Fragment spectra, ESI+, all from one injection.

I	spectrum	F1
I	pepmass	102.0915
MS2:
102.092 (999)(C5H12NO+ precursor)  74.024 (330)
58.065 (254)(C3H8N+ (C2H4O lost))  74.060 (218)(C3H8NO+ (C2H4 lost))
74.097 (208)(C4H12N+ (CO lost))  56.050 (83)(C3H6N+ (C2H6O lost))
84.045 (79)  57.070 (35)(C4H9+ (CH3NO lost))
72.081 (31)(C4H10N+ (CH2O lost))  85.029 (29)
84.081 (13)(C5H10N+ (H2O lost))
//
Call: Ion formula C5H12NO+; adduct and structure open. Estimated probability 1.00. RT 8.5 min.

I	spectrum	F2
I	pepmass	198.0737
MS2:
85.065 (999)(C5H9O+)  198.076 (374)(C9H12NO4+ precursor)
180.063 (333)  112.112 (317)
140.073 (261)  181.066 (171)
67.054 (115)(C5H7+)  57.070 (97)(C4H9+)
165.978 (87)  152.071 (85)(C8H10NO2+ (CH2O2 lost))
180.102 (66)  166.050 (51)(C8H8NO3+ (CH4O lost))
163.148 (43)  138.055 (40)(C7H8NO2+ (C2H4O2 lost))
180.110 (40)  144.998 (40)
143.034 (39)  83.086 (37)
183.793 (35)  70.065 (34)
107.086 (32)
//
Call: Tentative composition C9H12NO4+. Estimated probability 0.88. RT 8.6 min.

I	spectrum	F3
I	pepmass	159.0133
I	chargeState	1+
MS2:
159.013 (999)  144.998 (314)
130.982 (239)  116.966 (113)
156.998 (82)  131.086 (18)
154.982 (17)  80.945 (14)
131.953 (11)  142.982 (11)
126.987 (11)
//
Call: Mass differences fit C2H4 to 130.982, C3H6 to 116.966. No confident formula. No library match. RT 8.6 min.

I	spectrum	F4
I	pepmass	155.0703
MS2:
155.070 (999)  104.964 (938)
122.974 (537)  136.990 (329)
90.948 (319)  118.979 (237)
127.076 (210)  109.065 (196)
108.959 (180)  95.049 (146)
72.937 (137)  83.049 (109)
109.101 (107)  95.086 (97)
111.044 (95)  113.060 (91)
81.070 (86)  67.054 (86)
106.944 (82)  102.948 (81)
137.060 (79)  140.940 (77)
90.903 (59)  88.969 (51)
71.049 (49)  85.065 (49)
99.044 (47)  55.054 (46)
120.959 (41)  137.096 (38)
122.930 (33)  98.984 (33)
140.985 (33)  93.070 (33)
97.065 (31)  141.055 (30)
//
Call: Ion formula C8H11O3+; adduct and structure open. Possibly formed in the source. RT 8.6 min.

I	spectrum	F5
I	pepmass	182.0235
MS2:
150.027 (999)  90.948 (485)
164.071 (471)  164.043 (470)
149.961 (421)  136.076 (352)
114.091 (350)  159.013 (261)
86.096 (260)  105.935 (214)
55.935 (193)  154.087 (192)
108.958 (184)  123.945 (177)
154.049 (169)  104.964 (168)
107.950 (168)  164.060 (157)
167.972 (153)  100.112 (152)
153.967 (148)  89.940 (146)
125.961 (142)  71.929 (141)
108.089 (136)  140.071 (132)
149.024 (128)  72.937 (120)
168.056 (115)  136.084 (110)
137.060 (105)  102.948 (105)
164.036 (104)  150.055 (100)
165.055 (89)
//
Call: Probably not a sample metabolite as such: iron adduct ion, FeC4H14O4+. This scan alone may not settle the call. Estimated probability 0.87. RT 8.6 min.

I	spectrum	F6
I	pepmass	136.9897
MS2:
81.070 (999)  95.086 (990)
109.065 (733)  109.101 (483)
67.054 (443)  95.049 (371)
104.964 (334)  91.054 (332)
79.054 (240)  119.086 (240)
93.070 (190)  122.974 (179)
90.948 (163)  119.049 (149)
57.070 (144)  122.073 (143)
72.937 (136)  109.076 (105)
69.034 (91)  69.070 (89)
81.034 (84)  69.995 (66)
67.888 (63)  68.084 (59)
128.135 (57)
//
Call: Mass differences fit CH4O to 104.964, C2H6O to 90.948. No confident formula. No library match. RT 8.6 min.

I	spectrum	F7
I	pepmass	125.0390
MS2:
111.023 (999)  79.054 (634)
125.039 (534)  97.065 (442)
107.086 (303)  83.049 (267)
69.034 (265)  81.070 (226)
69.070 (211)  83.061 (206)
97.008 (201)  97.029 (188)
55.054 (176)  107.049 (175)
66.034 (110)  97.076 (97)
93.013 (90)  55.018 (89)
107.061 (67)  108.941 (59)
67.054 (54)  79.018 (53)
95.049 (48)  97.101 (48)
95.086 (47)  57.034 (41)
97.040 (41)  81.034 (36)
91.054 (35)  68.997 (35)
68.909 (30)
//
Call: Mass differences fit C2H4 to 97.008. No confident formula. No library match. RT 8.6 min.

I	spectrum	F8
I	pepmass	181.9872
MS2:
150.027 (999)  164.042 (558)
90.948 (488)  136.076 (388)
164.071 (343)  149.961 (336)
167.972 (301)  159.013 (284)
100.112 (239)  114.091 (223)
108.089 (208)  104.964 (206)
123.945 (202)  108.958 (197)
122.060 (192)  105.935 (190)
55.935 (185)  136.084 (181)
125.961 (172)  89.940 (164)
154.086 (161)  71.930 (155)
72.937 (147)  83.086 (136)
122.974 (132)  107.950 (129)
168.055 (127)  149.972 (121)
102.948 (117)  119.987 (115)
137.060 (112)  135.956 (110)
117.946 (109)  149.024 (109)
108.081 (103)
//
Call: Likely inorganic or metal-containing ion. Estimated probability 0.80. RT 8.6 min.

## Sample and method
Acquired on: Q Exactive HF
Run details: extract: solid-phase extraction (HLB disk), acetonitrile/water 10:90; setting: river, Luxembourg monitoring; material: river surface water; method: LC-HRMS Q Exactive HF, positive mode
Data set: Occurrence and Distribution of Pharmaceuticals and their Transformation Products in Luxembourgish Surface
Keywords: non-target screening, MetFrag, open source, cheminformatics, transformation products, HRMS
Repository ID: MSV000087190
